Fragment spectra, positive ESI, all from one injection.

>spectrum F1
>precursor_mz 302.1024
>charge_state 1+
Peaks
(302.102 100) "C16H16NO5+ precursor"
(274.105 3)
(232.060 7)
(204.066 29) "C11H10NO3+ loss of C5H6O2"
(131.068 4)
(130.065 3) "C9H8N+ loss of C7H8O5"
(61.931 2)
(58.918 2)
Call: Tentative composition C16H16NO5+. A better scan would help confirm this. Retention time: 3.5 min.

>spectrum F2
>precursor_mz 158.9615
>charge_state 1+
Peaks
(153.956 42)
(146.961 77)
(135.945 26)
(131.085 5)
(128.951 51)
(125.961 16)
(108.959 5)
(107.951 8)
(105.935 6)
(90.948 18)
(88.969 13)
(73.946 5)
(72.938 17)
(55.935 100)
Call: Likely inorganic or metal-containing ion. Retention time: 3.4 min.

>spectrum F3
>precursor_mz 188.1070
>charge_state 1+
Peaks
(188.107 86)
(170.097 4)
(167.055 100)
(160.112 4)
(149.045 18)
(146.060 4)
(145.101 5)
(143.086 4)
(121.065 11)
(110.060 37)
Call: Ion formula C12H14NO+; adduct and structure open. A better scan would help confirm this. Retention time: 3.3 min.

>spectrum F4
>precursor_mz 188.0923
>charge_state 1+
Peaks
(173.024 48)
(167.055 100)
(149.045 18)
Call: Likely siloxane background ion. Retention time: 3.5 min.

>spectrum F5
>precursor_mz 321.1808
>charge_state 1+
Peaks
(248.092 33) "C13H14NO4+ loss of C4H11N"
(206.081 7) "C11H12NO3+ loss of C6H13NO"
(74.097 100) "C4H12N+"
(57.071 12) "C4H9+"
Call: C17H25N2O4+; most likely C17H24N2O4 as [M+H]+. No structure assigned. Retention time: 3.0 min.

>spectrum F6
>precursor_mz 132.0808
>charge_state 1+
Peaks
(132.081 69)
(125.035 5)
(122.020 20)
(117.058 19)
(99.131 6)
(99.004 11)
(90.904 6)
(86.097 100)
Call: Ion formula C9H10N+; adduct and structure open. Possibly formed in the source. Much of the strong signal is not assigned to this ion. Retention time: 3.3 min.

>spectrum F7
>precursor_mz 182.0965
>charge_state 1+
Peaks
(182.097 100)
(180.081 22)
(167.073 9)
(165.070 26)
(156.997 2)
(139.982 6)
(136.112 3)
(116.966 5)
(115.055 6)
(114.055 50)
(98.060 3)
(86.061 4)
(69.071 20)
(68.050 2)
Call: C13H12N+; most likely C13H11N as [M+H]+. No structure assigned. Retention time: 3.3 min.

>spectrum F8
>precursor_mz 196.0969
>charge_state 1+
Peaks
(168.102 35) "C9H14NO2+ loss of CO"
(150.091 100) "C9H12NO+ loss of CH2O2"
(132.081 79) "C9H10N+ loss of CH2O2 + H2O"
(122.097 91) "C8H12N+ loss of C2H2O3"
(94.066 3)
(80.050 10) "C5H6N+ loss of C5H8O3"
(68.050 6) "C4H6N+ loss of C6H8O3"
(55.055 4)
Call: [M+H]+ of C10H13NO3; best candidate, uncertain: 2-(2-formylpyrrol-1-yl)-3-methylbutanoic acid, CC(C)C(C(=O)O)n1cccc1C=O. Retention time: 3.3 min.
Ranked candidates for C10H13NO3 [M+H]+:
  2-(2-formylpyrrol-1-yl)-3-methylbutanoic acid, CC(C)C(C(=O)O)n1cccc1C=O 0.56
  5-formyl-4-(2-methylpropyl)-1H-pyrrole-3-carboxylic acid, CC(C)Cc1c(C(=O)O)c[nH]c1C=O 0.04
  3-tert-butyl-4-formyl-1H-pyrrole-2-carboxylic acid, CC(C)(C)c1c(C=O)c[nH]c1C(=O)O 0.03
  something else 0.37

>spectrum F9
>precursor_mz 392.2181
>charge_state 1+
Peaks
(247.745 4)
(233.128 100) "C13H17N2O2+ loss of C7H13NO3"
(205.134 14) "C12H17N2O+ loss of C8H13NO4"
(177.065 7) "C9H9N2O2+"
(165.066 31) "C8H9N2O2+"
(149.071 15) "C8H9N2O+"
(148.039 13) "C8H6NO2+"
(98.096 5) "C6H12N+"
(69.071 26) "C5H9+"
Call: Tentative composition C20H30N3O5+. Retention time: 3.5 min.

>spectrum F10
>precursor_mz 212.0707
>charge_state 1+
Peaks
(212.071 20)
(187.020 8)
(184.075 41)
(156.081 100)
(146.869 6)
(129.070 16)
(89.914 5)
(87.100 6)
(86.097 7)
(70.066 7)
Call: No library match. No formula scored well. Neutral losses: CO to 184.075. By mass alone: 156.081 C11H10N+, 129.070 C10H9+. Retention time: 3.3 min.

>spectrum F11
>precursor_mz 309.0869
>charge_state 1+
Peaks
(309.087 44) "C17H13N2O4+ precursor"
(281.092 35) "C16H13N2O3+ loss of CO"
(263.081 100) "C16H11N2O2+ loss of CH2O2"
(235.086 3)
(206.084 6)
Call: [M+H]+ of C17H12N2O4, probably Flazin, O=C(O)c1cc2c([nH]c3ccccc32)c(-c2ccc(CO)o2)n1. Retention time: 3.4 min.
Ranked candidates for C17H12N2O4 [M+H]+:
  Flazin, O=C(O)c1cc2c([nH]c3ccccc32)c(-c2ccc(CO)o2)n1 0.76
  something else 0.24

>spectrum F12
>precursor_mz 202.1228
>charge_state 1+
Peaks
(202.122 100) "C13H16NO+ precursor"
(184.112 14) "C13H14N+ loss of H2O"
(160.112 26) "C11H14N+ loss of C2H2O"
(149.161 6)
(120.081 76) "C8H10N+ loss of C5H6O"
(81.958 5)
Call: C13H16NO+; most likely C13H15NO as [M+H]+. No structure assigned. Retention time: 3.5 min.

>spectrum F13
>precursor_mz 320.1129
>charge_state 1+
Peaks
(302.138 17)
(302.103 100) "C16H16NO5+ loss of H2O"
(293.220 5)
(292.200 8)
(290.137 7)
(274.143 17)
(274.107 15) "C15H16NO4+ loss of CH2O2"
(256.096 5)
(246.149 9)
(232.060 19) "C12H10NO4+ loss of C4H8O2"
(206.080 48)
(204.065 58) "C11H10NO3+ loss of C5H8O3"
(134.096 5)
(97.912 4)
Call: Tentative composition C16H18NO6+. This ion alone may not settle the call. Retention time: 3.4 min.

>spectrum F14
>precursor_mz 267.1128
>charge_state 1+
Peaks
(267.113 100) "C16H15N2O2+ precursor"
(252.090 17) "C15H12N2O2+•"
(223.123 37) "C15H15N2+ loss of CO2"
(221.107 37) "C15H13N2+ loss of CH2O2"
(219.819 33)
(208.099 8) "C14H12N2+•"
(204.081 8) "C15H10N+ loss of CH5NO2"
(200.071 20) "C12H10NO2+ loss of C4H5N"
(188.071 12) "C11H10NO2+ loss of C5H5N"
(156.080 26) "C11H10N+ loss of C5H5NO2"
(146.059 9)
(144.080 17) "C10H10N+ loss of C6H5NO2"
(130.066 28) "C9H8N+ loss of C7H7NO2"
(80.050 21) "C5H6N+ loss of C11H9NO2"
Call: C16H15N2O2+; most likely C16H14N2O2 as [M+H]+. No structure assigned. Retention time: 3.1 min.
Ranked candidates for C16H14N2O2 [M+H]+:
  O=C(O)C1Cc2c([nH]c3ccccc23)C2C=CC=CN12 (in silico) 0.13
  something else 0.87

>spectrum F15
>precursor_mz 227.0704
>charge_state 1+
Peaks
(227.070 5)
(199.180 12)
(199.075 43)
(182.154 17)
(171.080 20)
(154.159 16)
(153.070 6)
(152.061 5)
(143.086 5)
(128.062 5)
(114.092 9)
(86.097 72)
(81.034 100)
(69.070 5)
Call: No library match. No formula scored well. Neutral losses: CO to 199.075. By mass alone: 86.097 C5H12N+, 81.034 C5H5O+. Retention time: 3.1 min.

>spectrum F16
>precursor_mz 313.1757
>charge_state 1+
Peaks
(224.196 3)
(196.097 10) "C10H14NO3+ loss of C5H11NO2"
(168.102 100) "C9H14NO2+ loss of C6H11NO3"
(130.065 6) "C9H8N+ loss of C6H17NO5"
(114.055 22) "C5H8NO2+ loss of C10H17NO3"
(72.081 3)
Call: C15H25N2O5+; most likely C15H24N2O5 as [M+H]+. No structure assigned. Retention time: 3.5 min.

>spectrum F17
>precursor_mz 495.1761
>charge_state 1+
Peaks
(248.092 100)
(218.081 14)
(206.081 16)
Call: The ion at 248.092 would be the monomer if this is a proton-bound dimer. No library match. Formula candidates: C26H27N2O8+, score 0.56. Top candidate: [M+H]+ of C26H26N2O8. If C26H27N2O8+: main product ions: 248.092 C13H14NO4+, 218.081 C12H12NO3+, 206.081 C11H12NO3+. Retention time: 3.1 min.

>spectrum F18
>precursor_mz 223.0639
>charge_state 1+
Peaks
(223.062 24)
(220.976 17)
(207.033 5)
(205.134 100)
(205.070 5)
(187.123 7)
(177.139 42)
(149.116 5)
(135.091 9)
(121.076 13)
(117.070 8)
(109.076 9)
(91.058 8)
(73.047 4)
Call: Likely siloxane background ion. A better scan would help confirm this. Retention time: 3.0 min.

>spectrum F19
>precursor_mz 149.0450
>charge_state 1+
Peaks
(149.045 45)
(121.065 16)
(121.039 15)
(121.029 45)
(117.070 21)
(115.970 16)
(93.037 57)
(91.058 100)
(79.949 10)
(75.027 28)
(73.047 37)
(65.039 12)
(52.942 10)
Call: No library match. No formula scored well. Retention time: 3.0 min.

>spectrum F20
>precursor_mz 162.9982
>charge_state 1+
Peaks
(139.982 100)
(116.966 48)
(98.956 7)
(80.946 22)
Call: Likely inorganic or metal-containing ion. Retention time: 3.4 min.

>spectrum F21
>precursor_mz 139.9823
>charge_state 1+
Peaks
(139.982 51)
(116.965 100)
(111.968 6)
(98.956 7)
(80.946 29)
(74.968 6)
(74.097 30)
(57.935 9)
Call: Likely inorganic or metal-containing ion. Retention time: 3.4 min.

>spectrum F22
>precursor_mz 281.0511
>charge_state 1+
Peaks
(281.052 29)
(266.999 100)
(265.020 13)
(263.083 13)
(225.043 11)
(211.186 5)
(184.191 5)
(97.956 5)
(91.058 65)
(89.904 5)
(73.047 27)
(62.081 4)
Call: Likely siloxane background ion. Retention time: 3.1 min.

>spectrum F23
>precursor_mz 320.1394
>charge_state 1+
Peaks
(320.140 100) "C19H18N3O2+ precursor"
(313.015 4)
(302.128 4)
(276.150 36) "C18H18N3+ loss of CO2"
(274.134 30) "C18H16N3+ loss of CH2O2"
(264.073 4)
(259.107 4)
(248.117 5)
(247.110 12) "C16H13N3+•"
(235.123 5) "C16H15N2+ loss of C3H3NO2"
(234.115 7) "C16H14N2+•"
(169.076 4) "C11H9N2+ loss of C8H9NO2"
(78.983 3)
Call: C19H18N3O2+; most likely C19H17N3O2 as [M+H]+. No structure assigned. Retention time: 3.3 min.

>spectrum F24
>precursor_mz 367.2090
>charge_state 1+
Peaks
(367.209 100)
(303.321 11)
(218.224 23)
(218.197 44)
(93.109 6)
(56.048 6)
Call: Tentative composition C18H32NaO6+. This ion alone may not settle the call. Retention time: 3.1 min.

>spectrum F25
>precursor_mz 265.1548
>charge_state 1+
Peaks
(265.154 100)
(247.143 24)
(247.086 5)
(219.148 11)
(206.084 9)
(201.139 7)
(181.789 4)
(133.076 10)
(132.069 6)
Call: Tentative composition C14H21N2O3+. This ion alone may not settle the call. Retention time: 3.5 min.

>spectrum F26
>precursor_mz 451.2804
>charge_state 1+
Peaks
(451.278 11) "C24H39N2O6+ precursor"
(374.017 4)
(211.135 5)
(157.122 17) "C9H17O2+"
(139.111 6) "C9H15O+"
(123.055 100) "C6H7N2O+"
(112.045 4)
(97.101 4)
(81.071 4) "C6H9+"
(69.070 11) "C5H9+"
Call: C24H39N2O6+; most likely C24H39N2O6 as [M]+. No structure assigned. Retention time: 3.3 min.

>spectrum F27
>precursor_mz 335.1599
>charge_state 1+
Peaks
(335.159 9) "C17H23N2O5+ precursor"
(243.834 4)
(236.087 5)
(190.086 12) "C11H12NO2+ loss of C6H11NO3"
(120.081 58) "C8H10N+"
(118.087 27) "C5H12NO2+"
(101.930 3)
(92.974 3)
(72.081 100) "C4H10N+"
(55.055 4) "C4H7+"
Call: Tentative composition C17H23N2O5+. Retention time: 3.5 min.

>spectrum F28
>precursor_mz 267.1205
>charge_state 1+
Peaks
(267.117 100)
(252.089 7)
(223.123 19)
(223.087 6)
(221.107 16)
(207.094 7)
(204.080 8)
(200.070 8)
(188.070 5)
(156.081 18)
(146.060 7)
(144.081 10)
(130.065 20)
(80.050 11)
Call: Probably not a sample metabolite as such: calcium adduct ion, CaC12H23N2S+. Retention time: 3.1 min.

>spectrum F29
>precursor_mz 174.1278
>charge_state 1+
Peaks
(174.128 100) "C12H16N+ precursor"
(159.104 10) "C11H13N+•"
(146.098 3) "C10H12N+ loss of C2H4"
(145.088 4) "C10H11N+•"
(144.081 3) "C10H10N+ loss of C2H6"
(132.081 25) "C9H10N+ loss of C3H6"
(118.074 4)
(118.065 6) "C8H8N+ loss of C4H8"
(106.065 4) "C7H8N+ loss of C5H8"
(50.047 2)
Call: [M+H]+ of C12H15N, probably 2,2,4-Trimethyl-1,2-dihydroquinoline, CC1=CC(C)(C)Nc2ccccc21. Retention time: 3.4 min.
Ranked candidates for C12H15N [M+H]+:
  2,2,4-Trimethyl-1,2-dihydroquinoline, CC1=CC(C)(C)Nc2ccccc21 0.85
  something else 0.15

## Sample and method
The study covers: Botrytis cinerea, Bacillus subtilis
Instrument: Q Exactive HF
Method: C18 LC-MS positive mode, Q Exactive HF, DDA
Study: Botrytis-Bacillus - Interaction
